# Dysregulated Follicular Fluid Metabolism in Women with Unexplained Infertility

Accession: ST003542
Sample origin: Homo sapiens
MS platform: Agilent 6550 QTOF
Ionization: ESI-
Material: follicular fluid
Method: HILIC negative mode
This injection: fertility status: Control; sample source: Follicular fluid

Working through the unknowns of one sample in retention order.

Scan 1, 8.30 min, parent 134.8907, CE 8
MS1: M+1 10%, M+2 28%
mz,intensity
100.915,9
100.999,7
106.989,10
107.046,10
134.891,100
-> Likely inorganic or metal-containing ion. A better scan would help confirm this.

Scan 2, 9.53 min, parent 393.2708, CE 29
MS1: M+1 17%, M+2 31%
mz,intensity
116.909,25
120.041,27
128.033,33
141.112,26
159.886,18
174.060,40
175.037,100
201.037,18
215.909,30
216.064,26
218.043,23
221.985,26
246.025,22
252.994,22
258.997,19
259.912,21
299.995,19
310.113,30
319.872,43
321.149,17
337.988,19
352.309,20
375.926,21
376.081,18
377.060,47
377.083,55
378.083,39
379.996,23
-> Low-mass fragments fit 141.112 C6H13N4-, 128.033 C5H6NO3-.

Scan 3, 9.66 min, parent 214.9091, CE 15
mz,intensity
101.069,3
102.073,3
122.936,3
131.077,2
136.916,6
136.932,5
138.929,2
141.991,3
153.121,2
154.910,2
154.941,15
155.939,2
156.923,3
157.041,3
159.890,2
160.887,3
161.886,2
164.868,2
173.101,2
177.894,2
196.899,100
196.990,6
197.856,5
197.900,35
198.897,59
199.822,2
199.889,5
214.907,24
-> Likely inorganic or metal-containing ion.

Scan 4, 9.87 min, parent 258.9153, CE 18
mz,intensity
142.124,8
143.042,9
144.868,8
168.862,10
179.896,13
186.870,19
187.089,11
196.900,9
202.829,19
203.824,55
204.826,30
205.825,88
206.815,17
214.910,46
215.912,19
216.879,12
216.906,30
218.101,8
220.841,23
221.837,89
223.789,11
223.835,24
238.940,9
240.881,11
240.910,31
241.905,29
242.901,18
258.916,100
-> Losses from the precursor: C2H2O to 216.906.

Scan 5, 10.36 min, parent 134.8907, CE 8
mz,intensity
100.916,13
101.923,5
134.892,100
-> Likely inorganic or metal-containing ion.

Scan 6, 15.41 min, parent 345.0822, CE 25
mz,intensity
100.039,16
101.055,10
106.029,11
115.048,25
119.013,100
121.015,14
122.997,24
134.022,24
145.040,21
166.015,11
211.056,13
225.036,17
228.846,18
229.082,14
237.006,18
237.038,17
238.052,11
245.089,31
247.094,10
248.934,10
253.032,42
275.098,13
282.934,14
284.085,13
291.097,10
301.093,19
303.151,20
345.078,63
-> Losses from the precursor: CO2 to 301.093. Low-mass fragments fit 100.039 C4H6NO2-.

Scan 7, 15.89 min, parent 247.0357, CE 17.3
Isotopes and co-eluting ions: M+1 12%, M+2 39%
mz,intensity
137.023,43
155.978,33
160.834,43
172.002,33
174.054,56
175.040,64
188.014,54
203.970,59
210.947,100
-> Ion formula C11H7N2O5-; adduct and structure open. A better scan would help confirm this. Some main peaks are unassigned, so the spectrum may be mixed.

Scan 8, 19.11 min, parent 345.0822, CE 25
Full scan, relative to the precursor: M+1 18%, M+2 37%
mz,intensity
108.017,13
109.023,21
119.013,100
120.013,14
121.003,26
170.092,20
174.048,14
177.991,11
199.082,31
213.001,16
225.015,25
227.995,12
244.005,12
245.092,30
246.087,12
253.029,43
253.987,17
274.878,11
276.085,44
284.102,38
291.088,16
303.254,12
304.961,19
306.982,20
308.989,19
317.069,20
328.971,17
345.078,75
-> Unassigned.

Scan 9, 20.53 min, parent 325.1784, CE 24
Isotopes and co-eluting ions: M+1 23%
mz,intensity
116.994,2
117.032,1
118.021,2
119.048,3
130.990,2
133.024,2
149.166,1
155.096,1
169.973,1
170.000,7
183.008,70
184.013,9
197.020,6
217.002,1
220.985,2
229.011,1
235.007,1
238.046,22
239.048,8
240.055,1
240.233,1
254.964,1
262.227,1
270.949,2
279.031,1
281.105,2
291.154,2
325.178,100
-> Likely iron adduct ion: FeC12H33N2O4-.

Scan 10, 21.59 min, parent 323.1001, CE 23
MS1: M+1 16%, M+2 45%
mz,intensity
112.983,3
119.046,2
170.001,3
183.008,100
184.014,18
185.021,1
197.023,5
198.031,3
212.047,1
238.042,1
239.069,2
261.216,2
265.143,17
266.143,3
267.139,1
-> No confident match or formula.
